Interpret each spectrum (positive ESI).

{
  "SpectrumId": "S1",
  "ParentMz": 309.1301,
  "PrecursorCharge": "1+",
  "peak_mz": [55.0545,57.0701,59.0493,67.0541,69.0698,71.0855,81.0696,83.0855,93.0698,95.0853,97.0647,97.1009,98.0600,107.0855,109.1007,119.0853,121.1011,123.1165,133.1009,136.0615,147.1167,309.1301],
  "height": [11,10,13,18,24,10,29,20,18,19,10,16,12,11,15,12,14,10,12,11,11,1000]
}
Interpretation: Fragments: 95.0853 C7H11+, 83.0855 C6H11+, 81.0696 C6H9+, 69.0698 C5H9+. Ion C14H22NaO6+, likely [M+Na]+ of C14H22O6; structure open. RT = 481 s

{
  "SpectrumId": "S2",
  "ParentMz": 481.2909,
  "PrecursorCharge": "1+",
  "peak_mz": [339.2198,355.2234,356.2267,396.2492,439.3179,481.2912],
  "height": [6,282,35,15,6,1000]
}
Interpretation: Ion C28H42NaO5+, likely [M+Na]+ of C28H42O5; structure open. Likely class: Prenol lipids. RT = 485 s.
Structure candidates for C28H42O5 [M+Na]+, most likely first: Chaxine B, CC(C)C(C)C=CC(C)C1CCC2C(=CC(=O)OC3(C)CCC(O)CC3=O)C(=O)CCC21C: 30%; CC(C)C(C)C=CC(C)C1CCC2C(=CC(=O)OC3CCC(C)(O)C(=O)C3)C(=O)CCC21C: 5%; something else: 65%

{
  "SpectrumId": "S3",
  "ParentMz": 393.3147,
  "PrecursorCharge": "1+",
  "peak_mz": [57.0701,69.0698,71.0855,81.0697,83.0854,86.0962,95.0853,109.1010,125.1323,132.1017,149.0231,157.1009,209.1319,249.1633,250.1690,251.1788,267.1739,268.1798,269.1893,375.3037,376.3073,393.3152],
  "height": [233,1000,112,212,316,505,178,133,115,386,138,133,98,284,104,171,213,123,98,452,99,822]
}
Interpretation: Neutral losses: H2O to 375.3037. Low-mass fragments fit 132.1017 C6H14NO2+, 109.1010 C8H13+, 95.0853 C7H11+, 86.0962 C5H12N+, 83.0854 C6H11+, 81.0697 C6H9+, 69.0698 C5H9+, 57.0701 C4H9+. Possible markers: 86.0962 (leucine or isoleucine immonium). RT = 486 s

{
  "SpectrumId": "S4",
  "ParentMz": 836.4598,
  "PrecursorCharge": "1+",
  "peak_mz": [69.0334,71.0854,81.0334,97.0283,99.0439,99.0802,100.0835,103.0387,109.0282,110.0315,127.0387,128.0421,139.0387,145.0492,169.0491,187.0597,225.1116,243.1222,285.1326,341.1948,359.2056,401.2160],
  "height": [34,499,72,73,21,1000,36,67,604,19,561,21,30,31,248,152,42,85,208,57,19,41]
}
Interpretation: Low-mass fragments fit 169.0491 C8H9O4+, 127.0387 C6H7O3+, 109.0282 C6H5O2+, 103.0387 C4H7O3+, 99.0802 C6H11O+, 97.0283 C5H5O2+, 81.0334 C5H5O+, 71.0854 C5H11+. RT = 487 s

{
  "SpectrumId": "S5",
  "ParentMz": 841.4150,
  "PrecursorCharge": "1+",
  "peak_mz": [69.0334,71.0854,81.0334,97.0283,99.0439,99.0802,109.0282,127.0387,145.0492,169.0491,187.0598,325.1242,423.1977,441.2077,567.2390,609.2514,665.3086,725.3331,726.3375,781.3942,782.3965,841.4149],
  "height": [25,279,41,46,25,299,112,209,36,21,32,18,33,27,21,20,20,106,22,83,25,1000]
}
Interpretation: Neutral losses: C2H4O2 to 781.3942. Fragments: 127.0387 C6H7O3+, 99.0802 C6H11O+, 71.0854 C5H11+. Ion formula probably C40H66NaO17+. RT = 488 s

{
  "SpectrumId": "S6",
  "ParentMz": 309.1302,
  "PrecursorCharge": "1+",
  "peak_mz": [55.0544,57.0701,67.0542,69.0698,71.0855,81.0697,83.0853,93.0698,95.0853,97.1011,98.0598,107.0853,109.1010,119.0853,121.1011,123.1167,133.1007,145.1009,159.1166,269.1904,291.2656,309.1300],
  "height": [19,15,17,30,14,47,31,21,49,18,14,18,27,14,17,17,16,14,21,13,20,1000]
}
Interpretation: Main product ions: 159.1166 C12H15+, 109.1010 C8H13+, 95.0853 C7H11+, 83.0853 C6H11+, 81.0697 C6H9+, 69.0698 C5H9+. Ion formula probably C14H22NaO6+. RT = 492 s

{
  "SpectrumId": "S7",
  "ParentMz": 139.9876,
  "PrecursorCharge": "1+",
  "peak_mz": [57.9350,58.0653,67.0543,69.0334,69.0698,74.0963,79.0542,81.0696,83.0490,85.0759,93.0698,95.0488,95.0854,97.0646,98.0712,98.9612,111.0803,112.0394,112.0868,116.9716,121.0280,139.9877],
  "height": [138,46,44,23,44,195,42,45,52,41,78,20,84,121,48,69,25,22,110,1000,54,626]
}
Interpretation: Reads as inorganic or metal-containing ion. RT = 494 s

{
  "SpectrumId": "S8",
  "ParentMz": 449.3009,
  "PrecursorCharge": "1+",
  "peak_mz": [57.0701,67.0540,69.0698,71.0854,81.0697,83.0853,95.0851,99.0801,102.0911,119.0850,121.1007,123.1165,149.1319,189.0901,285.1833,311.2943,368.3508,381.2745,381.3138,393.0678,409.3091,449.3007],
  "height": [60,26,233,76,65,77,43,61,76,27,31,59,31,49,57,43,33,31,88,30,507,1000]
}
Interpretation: Ion C28H42NaO3+, likely [M+Na]+ of C28H42O3; structure open. Another ion of the same compound would help confirm this. RT = 494 s

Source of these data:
Sample origin: Alternaria
Mass spectrometer: Q Exactive
Study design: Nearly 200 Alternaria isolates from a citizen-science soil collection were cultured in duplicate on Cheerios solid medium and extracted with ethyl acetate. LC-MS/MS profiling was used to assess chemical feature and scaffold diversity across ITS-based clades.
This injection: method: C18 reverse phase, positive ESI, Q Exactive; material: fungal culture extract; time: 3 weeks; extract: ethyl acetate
Project: Chemical and Genetic Fungal Diversity
